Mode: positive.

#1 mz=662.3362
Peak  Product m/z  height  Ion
1  70.066  300  C4H8N+
2  72.081  612  C4H10N+
3  74.060  539  C3H8NO+
4  86.097  255  C5H12N+
5  102.055  171  C4H8NO2+
6  110.071  149  C5H8N3+
7  127.087  101  C6H11N2O+
8  141.102  190  C7H13N2O+
9  169.097  247  C8H13N2O2+
10  183.114  216  C9H15N2O2+
11  185.092  648  C8H13N2O3+
12  186.124  999  C8H16N3O2+
13  197.092  111  C9H13N2O3+
14  201.123  121  C9H17N2O3+
15  203.103  270  C8H15N2O4+
16  214.119  621  C9H16N3O3+
17  229.118  540  C10H17N2O4+
18  231.098  246  C9H15N2O5+
19  297.157  137  C13H21N4O4+
20  314.134  151  C13H20N3O6+
21  315.167  152
22  398.205  130  C17H28N5O6+
Interpretation: Likely formula C27H47N7O12 ([M+H]+, ion C27H48N7O12+). Observed at 2.2 min.
Structure candidates for C27H47N7O12 [M+H]+, most likely first: CC(C)C(NC(=O)C(CCC(=O)O)NC(=O)C(NC(=O)C(NC(=O)C(NC(=O)C(N)CC(N)=O)C(C)C)C(C)O)C(C)O)C(=O)O (in silico) 20%; not listed 80%

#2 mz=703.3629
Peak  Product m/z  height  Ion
1  70.066  999  C4H8N+
2  72.081  510  C4H10N+
3  84.045  74  C4H6NO+
4  84.081  191  C5H10N+
5  86.097  839  C5H12N+
6  101.071  166  C4H9N2O+
7  110.071  68  C5H8N3+
8  120.081  74  C8H10N+
9  129.102  378
10  141.067  99  C6H9N2O2+
11  147.114  68  C6H15N2O2+
12  157.098  113  C7H13N2O2+
13  169.061  95  C7H9N2O3+
14  183.150  102  C10H19N2O+
15  185.093  63  C8H13N2O3+
16  187.071  82  C7H11N2O4+
17  201.124  64  C9H17N2O3+
18  215.140  61  C10H19N2O3+
19  217.119  112  C9H17N2O4+
20  297.157  59
21  414.242  61
22  426.200  64
Interpretation: Best ion formula, uncertain: C29H51N8O12+. Another ion of the same compound would help confirm this. Observed at 2.2 min.

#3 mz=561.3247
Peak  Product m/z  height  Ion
1  70.066  552  C4H8N+
2  72.081  920  C4H10N+
3  74.060  121  C3H8NO+
4  84.045  198  C4H6NO+
5  84.081  136  C5H10N+
6  86.097  674  C5H12N+
7  87.055  101  C3H7N2O+
8  101.071  319  C4H9N2O+
9  117.102  115  C5H13N2O+
10  120.066  100  C4H10NO3+
11  129.102  120
12  173.129  110  C8H17N2O2+
13  187.144  999  C9H19N2O2+
14  201.123  134  C9H17N2O3+
15  212.104  97  C9H14N3O3+
16  213.088  173  C9H13N2O4+
17  215.139  726  C10H19N2O3+
18  228.134  335  C10H18N3O3+
19  230.114  496  C9H16N3O4+
20  231.098  263  C9H15N2O5+
21  248.124  201  C9H18N3O5+
22  329.183  96  C14H25N4O5+
Interpretation: Likely formula C24H44N6O9 ([M+H]+, ion C24H45N6O9+). Observed at 2.2 min.

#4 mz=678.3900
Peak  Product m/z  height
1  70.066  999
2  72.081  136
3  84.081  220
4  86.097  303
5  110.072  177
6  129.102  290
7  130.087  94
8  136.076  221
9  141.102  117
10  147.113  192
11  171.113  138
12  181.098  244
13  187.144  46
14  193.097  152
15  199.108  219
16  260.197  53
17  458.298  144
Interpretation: Low-mass fragments fit 171.113 C8H15N2O2+, 147.113 C6H15N2O2+, 141.102 C7H13N2O+, 136.076 C8H10NO+, 130.087 C6H12NO2+, 110.072 C5H8N3+, 86.097 C5H12N+, 84.081 C5H10N+, 72.081 C4H10N+, 70.066 C4H8N+. No confident formula. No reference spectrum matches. Observed at 2.2 min.

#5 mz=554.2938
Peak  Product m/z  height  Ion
1  70.066  415  C4H8N+
2  72.081  106  C4H10N+
3  74.061  66  C3H8NO+
4  84.045  67  C4H6NO+
5  84.081  105  C5H10N+
6  86.097  370  C5H12N+
7  102.055  62  C4H8NO2+
8  110.071  999  C5H8N3+
9  120.081  63  C8H10N+
10  129.102  141
11  136.076  100  C8H10NO+
12  143.118  87  C7H15N2O+
13  167.093  117  C7H11N4O+
14  171.113  74  C8H15N2O2+
15  195.088  372  C8H11N4O2+
16  290.162  96
17  308.173  64  C14H22N5O3+
18  554.297  154  precursor
Interpretation: Best ion formula, uncertain: C22H41N7NaO8+. Another ion of the same compound would help confirm this. Observed at 2.2 min.

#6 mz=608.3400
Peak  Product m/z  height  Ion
1  70.066  760  C4H8N+
2  72.081  179  C4H10N+
3  84.045  190  C4H6NO+
4  84.081  203  C5H10N+
5  86.097  458  C5H12N+
6  101.071  96  C4H9N2O+
7  104.053  174
8  110.071  216  C5H8N3+
9  120.081  111  C8H10N+
10  129.102  252
11  136.062  120  C5H6N5+
12  136.076  170  C8H10NO+
13  147.113  117  C6H15N2O2+
14  152.057  130  C5H6N5O+
15  159.113  106  C7H15N2O2+
16  186.088  218  C7H12N3O3+
17  227.104  124
18  367.197  221
19  420.259  192
20  466.266  203
21  537.302  316
22  608.340  999  precursor
Interpretation: Best ion formula, uncertain: C26H47N7NaO8+. Observed at 2.2 min.

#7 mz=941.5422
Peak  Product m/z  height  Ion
1  70.065  149  C4H8N+
2  84.045  224  C4H6NO+
3  84.081  184  C5H10N+
4  86.097  745  C5H12N+
5  87.055  149  C3H7N2O+
6  101.071  397  C4H9N2O+
7  129.102  999
8  155.118  200  C8H15N2O+
9  168.077  91  C7H10N3O2+
10  169.061  59  C7H9N2O3+
11  183.114  173  C9H15N2O2+
12  186.088  398  C7H12N3O3+
13  187.107  450  C8H15N2O3+
14  200.140  929  C9H18N3O2+
15  212.140  91  C10H18N3O2+
16  228.134  305  C10H18N3O3+
17  230.150  276  C10H20N3O3+
18  254.151  73  C12H20N3O3+
19  282.146  62
20  299.172  225
21  327.167  90
22  413.215  222
Interpretation: Best ion formula, uncertain: C41H73N12O13+. Observed at 2.3 min.

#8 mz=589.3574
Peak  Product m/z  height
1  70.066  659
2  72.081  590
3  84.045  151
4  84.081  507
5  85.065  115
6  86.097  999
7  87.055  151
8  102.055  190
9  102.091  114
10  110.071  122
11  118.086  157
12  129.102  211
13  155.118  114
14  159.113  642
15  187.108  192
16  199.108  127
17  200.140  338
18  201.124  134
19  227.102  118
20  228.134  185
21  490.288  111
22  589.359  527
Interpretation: Low-mass fragments fit 159.113 C7H15N2O2+, 155.118 C8H15N2O+, 118.086 C5H12NO2+, 110.071 C5H8N3+, 102.091 C5H12NO+, 102.055 C4H8NO2+, 87.055 C3H7N2O+, 86.097 C5H12N+, 85.065 C5H9O+, 84.081 C5H10N+, 84.045 C4H6NO+, 72.081 C4H10N+, 70.066 C4H8N+. No confident formula. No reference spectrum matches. Observed at 2.3 min.

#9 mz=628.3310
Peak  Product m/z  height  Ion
1  70.066  999  C4H8N+
2  72.081  127  C4H10N+
3  84.045  48  C4H6NO+
4  84.081  43  C5H10N+
5  86.097  224  C5H12N+
6  101.071  76  C4H9N2O+
7  110.072  42  C5H8N3+
8  129.103  52
9  172.072  46  C6H10N3O3+
10  183.150  132  C10H19N2O+
11  185.092  80  C8H13N2O3+
12  186.087  64  C7H12N3O3+
13  211.144  60  C11H19N2O2+
14  213.088  210  C9H13N2O4+
15  228.135  64  C10H18N3O3+
16  229.120  70
17  229.155  209  C11H21N2O3+
18  269.126  46
19  270.109  99  C11H16N3O5+
20  287.136  75  C11H19N4O5+
21  398.169  57
22  628.330  89  precursor
Interpretation: Likely formula C27H45N7O10 ([M+H]+, ion C27H46N7O10+). Observed at 2.3 min.

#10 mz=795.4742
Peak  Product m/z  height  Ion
1  70.066  999  C4H8N+
2  72.081  123  C4H10N+
3  84.045  64  C4H6NO+
4  86.097  879  C5H12N+
5  98.060  84  C5H8NO+
6  110.072  107  C5H8N3+
7  126.055  120  C6H8NO2+
8  141.103  111  C7H13N2O+
9  169.098  69  C8H13N2O2+
10  175.120  309  C6H15N4O2+
11  199.108  73  C9H15N2O3+
12  199.181  380  C11H23N2O+
13  213.122  82
14  227.175  100  C12H23N2O2+
15  310.177  87
16  342.351  70
17  384.190  93
18  393.748  79
19  394.714  83
20  438.238  98  C25H32N3O4+
21  491.326  71
22  626.131  72
Interpretation: Best ion formula, uncertain: C36H63N10O10+. Another ion of the same compound would help confirm this. Observed at 2.3 min.

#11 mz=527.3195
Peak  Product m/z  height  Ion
1  70.066  548  C4H8N+
2  72.081  999  C4H10N+
3  84.081  142  C5H10N+
4  86.097  419  C5H12N+
5  110.071  173  C5H8N3+
6  116.071  288  C5H10NO2+
7  129.102  195
8  136.076  211  C8H10NO+
9  169.098  115  C8H13N2O2+
10  171.077  88  C7H11N2O3+
11  171.149  643  C9H19N2O+
12  186.124  90  C8H16N3O2+
13  195.076  241  C9H11N2O3+
14  196.061  194  C9H10NO4+
15  197.092  83  C9H13N2O3+
16  199.144  534  C10H19N2O2+
17  212.104  190  C9H14N3O3+
18  213.087  158  C9H13N2O4+
19  214.119  313  C9H16N3O3+
20  230.114  157  C9H16N3O4+
21  298.213  76  C15H28N3O3+
22  412.256  71  C19H34N5O5+
Interpretation: Likely formula C24H42N6O7 ([M+H]+, ion C24H43N6O7+). Observed at 2.2 min.
Structure candidates for C24H42N6O7 [M+H]+, most likely first: CC(C)C(N)C(=O)NC(C(=O)NC(C(=O)NC(CC(N)=O)C(=O)N1CCCC1C(=O)O)C(C)C)C(C)C (in silico) 15%; not listed 85%

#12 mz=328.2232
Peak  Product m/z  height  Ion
1  70.066  999  C4H8N+
2  72.081  107  C4H10N+
3  86.097  217  C5H12N+
4  136.076  263  C8H10NO+
5  169.134  188  C9H17N2O+
6  183.149  224  C10H19N2O+
7  197.129  81  C10H17N2O2+
8  211.145  123  C11H19N2O2+
9  215.139  413  C10H19N2O3+
10  229.155  147  C11H21N2O3+ (loss of C5H9NO)
11  328.224  78  precursor
Interpretation: [M+H]+ of C16H29N3O4; a weak lead is Ile-Pro-Val, CCC(C)C(N)C(=O)N1CCCC1C(=O)NC(C(=O)O)C(C)C or something close to it. Observed at 2.3 min.

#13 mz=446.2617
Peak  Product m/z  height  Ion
1  70.066  272  C4H8N+
2  72.081  899  C4H10N+
3  74.060  136  C3H8NO+
4  84.045  87  C4H6NO+
5  84.081  116  C5H10N+
6  86.097  999  C5H12N+
7  110.072  101  C5H8N3+
8  129.102  144
9  132.102  152  C6H14NO2+
10  143.082  90  C6H11N2O2+
11  143.118  220  C7H15N2O+
12  145.061  96  C5H9N2O3+
13  171.077  100  C7H11N2O3+
14  171.113  137  C8H15N2O2+
15  173.129  116  C8H17N2O2+
16  183.113  83  C9H15N2O2+
17  188.103  107  C7H14N3O3+
18  198.088  188  C8H12N3O3+
19  201.124  105  C9H17N2O3+
20  216.098  224  C8H14N3O4+
21  231.171  89  C11H23N2O3+
22  297.156  95  C13H21N4O4+
Interpretation: Best ion formula, uncertain: C19H36N5O7+. Observed at 2.2 min.

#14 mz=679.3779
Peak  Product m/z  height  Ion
1  70.066  999  C4H8N+
2  72.081  201  C4H10N+
3  74.060  67  C3H8NO+
4  84.045  91  C4H6NO+
5  84.081  208  C5H10N+
6  86.097  383  C5H12N+
7  101.071  67  C4H9N2O+
8  104.053  62
9  110.072  660  C5H8N3+
10  120.081  180  C8H10N+
11  129.103  300
12  130.087  71  C6H12NO2+
13  136.076  175  C8H10NO+
14  147.113  78  C6H15N2O2+
15  155.082  57  C7H11N2O2+
16  156.077  271  C6H10N3O2+
17  181.097  155  C9H13N2O2+
18  199.108  89  C9H15N2O3+
19  420.259  90
20  537.303  160  C25H41N6O7+
21  608.335  183
22  679.375  536  precursor
Interpretation: Best ion formula, uncertain: C31H51N8O9+. Another ion of the same compound would help confirm this. Observed at 2.3 min.

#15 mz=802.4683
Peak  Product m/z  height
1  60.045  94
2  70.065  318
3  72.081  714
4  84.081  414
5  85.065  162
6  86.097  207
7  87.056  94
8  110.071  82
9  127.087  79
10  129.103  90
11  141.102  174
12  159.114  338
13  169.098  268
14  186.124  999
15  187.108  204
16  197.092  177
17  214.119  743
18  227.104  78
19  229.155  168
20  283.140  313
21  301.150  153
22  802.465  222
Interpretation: Low-mass fragments fit 169.098 C8H13N2O2+, 141.102 C7H13N2O+, 127.087 C6H11N2O+, 110.071 C5H8N3+, 87.056 C3H7N2O+, 86.097 C5H12N+, 85.065 C5H9O+, 84.081 C5H10N+, 72.081 C4H10N+, 70.065 C4H8N+, 60.045 C2H6NO+. No confident formula. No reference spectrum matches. Observed at 2.3 min.

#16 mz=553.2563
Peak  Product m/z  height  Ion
1  60.045  53  C2H6NO+
2  70.065  546  C4H8N+
3  72.081  328  C4H10N+
4  74.060  52  C3H8NO+
5  84.045  89  C4H6NO+
6  84.081  308  C5H10N+
7  86.097  750  C5H12N+
8  101.071  105  C4H9N2O+
9  102.055  155  C4H8NO2+
10  110.071  999  C5H8N3+
11  120.081  380  C8H10N+
12  129.103  405
13  136.076  350  C8H10NO+
14  147.077  50  C5H11N2O3+
15  155.093  158  C6H11N4O+
16  156.077  131  C6H10N3O2+
17  159.092  56  C10H11N2+
18  191.082  168
19  226.081  64
20  266.125  160  C11H16N5O3+
21  440.173  51
22  454.227  60
Interpretation: Likely formula C23H38N8O7S ([M+H-H2O]+, ion C23H37N8O6S+). A better scan would help confirm this. Observed at 2.2 min.
Structure candidates for C23H38N8O7S [M+H-H2O]+, most likely first: CSCCC(NC(=O)C(Cc1cnc[nH]1)NC(=O)C(CCC(N)=O)NC(=O)CNC(=O)C(N)C(C)C)C(=O)O (in silico) 6%; CSCCC(NC(=O)C(NC(=O)CNC(=O)C(CCC(N)=O)NC(=O)C(N)Cc1cnc[nH]1)C(C)C)C(=O)O 5%; not listed 89%

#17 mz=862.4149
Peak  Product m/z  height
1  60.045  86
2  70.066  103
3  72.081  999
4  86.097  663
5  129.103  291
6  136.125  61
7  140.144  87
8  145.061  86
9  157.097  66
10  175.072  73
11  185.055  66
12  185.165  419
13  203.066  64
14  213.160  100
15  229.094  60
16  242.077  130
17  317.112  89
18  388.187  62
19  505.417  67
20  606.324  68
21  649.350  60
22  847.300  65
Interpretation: Low-mass fragments fit 145.061 C5H9N2O3+, 140.144 C9H18N+, 86.097 C5H12N+, 72.081 C4H10N+, 70.066 C4H8N+, 60.045 C2H6NO+. No confident formula. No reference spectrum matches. Observed at 2.3 min.

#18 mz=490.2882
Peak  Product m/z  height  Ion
1  70.065  160  C4H8N+
2  72.081  282  C4H10N+
3  74.060  169  C3H8NO+
4  84.045  78  C4H6NO+
5  84.081  80  C5H10N+
6  86.097  999  C5H12N+
7  110.071  96  C5H8N3+
8  120.081  127  C8H10N+
9  129.102  110
10  130.086  159  C6H12NO2+
11  143.118  540  C7H15N2O+
12  171.113  228  C8H15N2O2+
13  175.108  114  C7H15N2O3+
14  185.092  292  C8H13N2O3+
15  201.124  116  C9H17N2O3+
16  203.103  144  C8H15N2O4+
17  215.139  89  C10H19N2O3+
18  229.119  81  C10H17N2O4+
19  242.114  346  C10H16N3O4+
20  243.136  81  C11H19N2O4+
21  260.124  152  C10H18N3O5+
22  345.214  163  C15H29N4O5+
Interpretation: Likely formula C21H39N5O8 ([M+H]+, ion C21H40N5O8+). Observed at 2.2 min.

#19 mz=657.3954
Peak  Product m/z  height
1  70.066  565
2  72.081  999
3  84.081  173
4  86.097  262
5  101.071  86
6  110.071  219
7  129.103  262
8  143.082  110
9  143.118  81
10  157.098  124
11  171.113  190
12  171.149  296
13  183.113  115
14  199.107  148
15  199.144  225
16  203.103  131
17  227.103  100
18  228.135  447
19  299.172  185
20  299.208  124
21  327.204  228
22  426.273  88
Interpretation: Low-mass fragments fit 157.098 C7H13N2O2+, 143.082 C6H11N2O2+, 110.071 C5H8N3+, 101.071 C4H9N2O+, 86.097 C5H12N+, 84.081 C5H10N+, 72.081 C4H10N+, 70.066 C4H8N+. No confident formula. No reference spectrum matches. Observed at 2.3 min.

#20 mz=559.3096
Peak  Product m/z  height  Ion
1  56.050  80  C3H6N+
2  70.066  463  C4H8N+
3  72.081  571  C4H10N+
4  84.045  113  C4H6NO+
5  84.081  126  C5H10N+
6  86.097  999  C5H12N+
7  101.071  86  C4H9N2O+
8  102.055  70  C4H8NO2+
9  104.053  140
10  110.071  97  C5H8N3+
11  129.102  194
12  143.118  193  C7H15N2O+
13  155.082  61  C7H11N2O2+
14  157.134  81  C8H17N2O+
15  171.113  168  C8H15N2O2+
16  185.128  87  C9H17N2O2+
17  187.071  125  C7H11N2O4+
18  199.180  114  C11H23N2O+
19  258.109  110  C10H16N3O5+
20  286.140  193  C12H20N3O5+
21  357.177  97  C15H25N4O6+
22  371.192  93  C16H27N4O6+
Interpretation: Likely formula C24H42N6O9 ([M+H]+, ion C24H43N6O9+). A better scan would help confirm this. Observed at 2.2 min.

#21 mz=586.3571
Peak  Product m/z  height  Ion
1  70.066  393  C4H8N+
2  72.081  999  C4H10N+
3  84.081  77  C5H10N+
4  86.097  177  C5H12N+
5  110.072  67  C5H8N3+
6  129.102  238
7  155.082  54  C7H11N2O2+
8  157.097  87  C7H13N2O2+
9  161.092  171  C6H13N2O3+
10  171.113  109  C8H15N2O2+
11  171.149  401  C9H19N2O+
12  183.113  109  C9H15N2O2+
13  199.144  220  C10H19N2O2+
14  200.139  69  C9H18N3O2+
15  228.135  447  C10H18N3O3+
16  244.130  53  C10H18N3O4+
17  299.171  111
18  299.208  137  C14H27N4O3+
19  327.203  358
20  398.239  65  C18H32N5O5+
21  398.285  92
22  426.272  97  C20H36N5O5+
Interpretation: Likely formula C26H47N7O8 ([M+H]+, ion C26H48N7O8+). Observed at 2.2 min.

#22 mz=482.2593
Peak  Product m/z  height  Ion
1  70.066  441  C4H8N+
2  72.081  236  C4H10N+
3  84.045  127  C4H6NO+
4  84.081  205  C5H10N+
5  86.097  463  C5H12N+
6  101.071  63  C4H9N2O+
7  102.055  71  C4H8NO2+
8  110.071  231  C5H8N3+
9  120.081  139  C8H10N+
10  129.102  153
11  136.076  162  C8H10NO+
12  155.043  64  C4H8N2NaO3+
13  199.070  53  C6H12N2NaO4+
14  254.113  164
15  298.137  177
16  321.191  76
17  365.216  160  C16H30N4NaO4+
18  367.197  152
19  369.142  100
20  411.222  265  C17H32N4NaO6+ (loss of C3H5NO)
21  438.233  139  C18H33N5NaO6+ (loss of C2H4O)
22  482.262  999  precursor
Interpretation: Likely formula C20H37N5O7 ([M+Na]+, ion C20H37N5NaO7+). Another ion of the same compound would help confirm this. Observed at 2.1 min.

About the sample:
Species: Mus musculus
Instrument: Q Exactive
Method: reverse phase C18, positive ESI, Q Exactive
Extract: methanol-water (1:1)
Material: ileum
Dataset: ABX 3D Mouse Plates 1-16
Repository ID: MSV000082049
